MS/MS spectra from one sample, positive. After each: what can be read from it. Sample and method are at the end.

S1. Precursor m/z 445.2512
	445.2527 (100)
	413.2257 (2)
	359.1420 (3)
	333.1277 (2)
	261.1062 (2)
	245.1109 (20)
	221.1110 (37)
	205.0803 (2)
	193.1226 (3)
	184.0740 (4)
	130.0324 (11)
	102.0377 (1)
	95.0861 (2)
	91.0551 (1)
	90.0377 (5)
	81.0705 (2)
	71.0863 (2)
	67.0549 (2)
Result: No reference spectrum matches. Tentative formulas, best first: C25H37N2O3S+, score 0.37. Small ions: 81.0705 C6H9+, 67.0549 C5H7+. Elutes at 2.7 min.

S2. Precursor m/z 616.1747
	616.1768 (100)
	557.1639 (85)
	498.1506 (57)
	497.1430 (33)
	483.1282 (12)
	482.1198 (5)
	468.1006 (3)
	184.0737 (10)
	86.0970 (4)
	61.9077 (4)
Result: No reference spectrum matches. Tentative formulas, best first: C40H26NO6+, score 0.13. Small ions: 86.0970 C5H12N+. Elutes at 2.8 min.

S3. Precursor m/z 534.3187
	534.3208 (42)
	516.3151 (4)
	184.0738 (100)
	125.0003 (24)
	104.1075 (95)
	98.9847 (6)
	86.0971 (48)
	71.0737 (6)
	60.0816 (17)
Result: Likely the lipid PC 18:2 (C26H48NO8P, [M+H]+). Elutes at 2.7 min.
Peak formulas, by exact mass: m/z 60.0816 C3H10N+; m/z 86.0971 C5H12N+; m/z 98.9847 H4O4P+; m/z 104.1075 C5H14NO+; m/z 125.0003 C2H6O4P+; m/z 184.0738 C5H15NO4P+; m/z 534.3208 C26H49NO8P+ (precursor)

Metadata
Organism or sample type: Mus musculus
MS platform: Q Exactive Plus
Latitude and longitude as deposited: 35.19 N, 97.44 W
Method: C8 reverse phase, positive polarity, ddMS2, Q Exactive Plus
Health: influenza
Material: lung tissue
Treatment: influenza A virus infection
Extract: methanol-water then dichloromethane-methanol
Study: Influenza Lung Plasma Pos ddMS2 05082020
